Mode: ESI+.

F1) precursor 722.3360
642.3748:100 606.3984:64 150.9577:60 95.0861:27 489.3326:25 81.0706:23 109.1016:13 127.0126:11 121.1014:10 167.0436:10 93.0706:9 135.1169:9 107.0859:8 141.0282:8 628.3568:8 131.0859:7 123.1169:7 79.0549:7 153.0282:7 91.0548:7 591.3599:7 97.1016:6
By mass alone: 135.1169 C10H15+, 131.0859 C10H11+, 123.1169 C9H15+, 121.1014 C9H13+, 109.1016 C8H13+, 107.0859 C8H11+, 97.1016 C7H13+, 95.0861 C7H11+, 93.0706 C7H9+, 91.0548 C7H7+, 81.0706 C6H9+, 79.0549 C6H7+. Formula: undetermined. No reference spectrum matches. Retention 13.0 min.

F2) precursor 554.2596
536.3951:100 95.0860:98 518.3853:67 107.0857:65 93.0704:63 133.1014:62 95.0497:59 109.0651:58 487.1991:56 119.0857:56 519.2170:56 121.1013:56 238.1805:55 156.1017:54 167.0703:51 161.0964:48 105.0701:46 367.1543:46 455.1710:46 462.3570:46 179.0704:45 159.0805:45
Best ion formula, uncertain: C27H40NO11+. Retention 8.3 min.
Assigned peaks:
- m/z 93.0704 C7H9+
- m/z 95.0497 C6H7O+
- m/z 95.0860 C7H11+
- m/z 105.0701 C8H9+
- m/z 107.0857 C8H11+
- m/z 109.0651 C7H9O+
- m/z 119.0857 C9H11+
- m/z 121.1013 C9H13+
- m/z 133.1014 C10H13+
- m/z 156.1017 C8H14NO2+
- m/z 159.0805 C11H11O+
- m/z 161.0964 C11H13O+
- m/z 167.0703 C9H11O3+
- m/z 179.0704 C10H11O3+
- m/z 238.1805 C14H24NO2+
- m/z 455.1710 C25H27O8+ loss of C2H13NO3
- m/z 487.1991 C26H31O9+ loss of CH9NO2

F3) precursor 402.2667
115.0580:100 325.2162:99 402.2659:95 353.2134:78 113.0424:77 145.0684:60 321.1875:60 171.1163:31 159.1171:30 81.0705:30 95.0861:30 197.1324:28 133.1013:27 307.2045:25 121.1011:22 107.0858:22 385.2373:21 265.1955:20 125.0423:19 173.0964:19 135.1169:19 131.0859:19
By mass alone: 159.1171 C12H15+, 135.1169 C10H15+, 133.1013 C10H13+, 131.0859 C10H11+, 121.1011 C9H13+, 107.0858 C8H11+, 95.0861 C7H11+, 81.0705 C6H9+. Formula: undetermined. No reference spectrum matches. Retention 10.8 min.

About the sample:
Source given for the study: environmental samples
Mass spectrometer: Q Exactive
Preparation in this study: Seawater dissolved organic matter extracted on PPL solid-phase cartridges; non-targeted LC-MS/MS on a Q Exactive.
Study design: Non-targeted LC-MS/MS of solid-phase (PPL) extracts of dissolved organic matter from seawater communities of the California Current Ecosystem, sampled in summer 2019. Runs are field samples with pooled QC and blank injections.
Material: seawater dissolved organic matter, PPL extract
Extract: PPL solid-phase extraction
Setting: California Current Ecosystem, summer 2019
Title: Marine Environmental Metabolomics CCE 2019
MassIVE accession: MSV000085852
